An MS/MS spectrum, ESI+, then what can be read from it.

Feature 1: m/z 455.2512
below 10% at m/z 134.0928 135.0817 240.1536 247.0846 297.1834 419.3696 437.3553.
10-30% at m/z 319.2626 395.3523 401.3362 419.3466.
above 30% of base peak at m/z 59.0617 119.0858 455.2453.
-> Fragments with one fitting formula: 119.0858 C9H11+. RT = 1.2 min

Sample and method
Source: Homo sapiens
Preparation in this study: Serum lipid extraction.
Method: LC-QTOF positive mode
Material: serum
Clinical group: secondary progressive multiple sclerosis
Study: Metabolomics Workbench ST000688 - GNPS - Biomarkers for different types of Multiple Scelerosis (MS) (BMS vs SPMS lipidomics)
